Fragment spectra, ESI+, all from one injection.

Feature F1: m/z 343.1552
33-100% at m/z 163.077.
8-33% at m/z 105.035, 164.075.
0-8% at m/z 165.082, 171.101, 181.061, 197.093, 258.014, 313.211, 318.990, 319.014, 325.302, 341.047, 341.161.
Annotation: Ion formula C20H23O5+; adduct and structure open. A better scan would help confirm this. Some main peaks are unassigned, so the spectrum may be mixed. It comes off at 0.8 min.

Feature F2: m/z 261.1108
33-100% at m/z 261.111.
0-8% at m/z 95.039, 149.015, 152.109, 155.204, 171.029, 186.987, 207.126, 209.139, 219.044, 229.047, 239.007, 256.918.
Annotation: Tentative composition C15H17O4+. A better scan would help confirm this. It comes off at 0.9 min.

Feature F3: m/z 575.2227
33-100% at m/z 261.115 [C15H17O4+], 337.099, 365.137.
8-33% at m/z 150.058, 233.067 [C9H13O7+], 261.025, 262.115, 338.052, 338.103, 365.047, 366.136, 367.149 [C20H24NaO5+].
0-8% at m/z 227.038 [C6H11O9+], 408.907.
Annotation: Ion C31H36NaO9+, likely [M+Na]+ of C31H36O9; structure open. Confidence 0.75. It comes off at 0.9 min.

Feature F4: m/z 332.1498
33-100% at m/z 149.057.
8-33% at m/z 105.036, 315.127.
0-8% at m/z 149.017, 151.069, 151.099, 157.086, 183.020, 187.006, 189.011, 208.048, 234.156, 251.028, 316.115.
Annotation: Ion formula C18H22NO5+; adduct and structure open. A better scan would help confirm this. Some main peaks are unassigned, so the spectrum may be mixed. It comes off at 0.9 min.

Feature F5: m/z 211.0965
33-100% at m/z 149.061 [C9H9O2+ from *CCOC(=O)c1ccccc1].
8-33% at m/z 105.033 [C7H5O+ benzoyl].
0-8% at m/z 98.062, 115.997, 150.024, 150.039, 150.061, 167.013, 193.123, 195.115, 211.100.
Annotation: Likely 2-(2-Hydroxyethoxy)ethyl benzoate, O=C(OCCOCCO)c1ccccc1 (C11H14O4, [M+H]+). Likely class: Benzene and substituted derivatives. A better scan would help confirm this. Confidence 0.74. It comes off at 0.9 min.
Candidates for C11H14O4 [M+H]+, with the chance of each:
  2-(2-Hydroxyethoxy)ethyl benzoate, O=C(OCCOCCO)c1ccccc1 74%
  none of these 26%

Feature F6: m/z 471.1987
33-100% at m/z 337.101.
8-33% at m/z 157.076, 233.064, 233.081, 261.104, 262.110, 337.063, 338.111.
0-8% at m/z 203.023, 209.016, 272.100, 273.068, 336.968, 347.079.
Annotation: Tentative composition C24H32NaO8+. A better scan would help confirm this. Some main peaks are unassigned, so the spectrum may be mixed. It comes off at 0.9 min.

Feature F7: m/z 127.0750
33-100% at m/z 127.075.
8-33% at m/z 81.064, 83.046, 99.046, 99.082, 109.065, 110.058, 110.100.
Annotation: Ion formula C7H11O2+; adduct and structure open. A better scan would help confirm this. It comes off at 0.9 min.

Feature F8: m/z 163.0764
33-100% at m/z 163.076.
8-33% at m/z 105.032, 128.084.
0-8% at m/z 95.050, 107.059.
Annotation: Ion formula C10H11O2+; adduct and structure open. A better scan would help confirm this. It comes off at 1.0 min.

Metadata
Sample origin: Homo sapiens
Mass spectrometer: maXis
Material: skin swab
Method: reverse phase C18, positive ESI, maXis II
Treatment: decomposition of donor body outdoors
Extract: 80% methanol
Clinical group: deceased
Title: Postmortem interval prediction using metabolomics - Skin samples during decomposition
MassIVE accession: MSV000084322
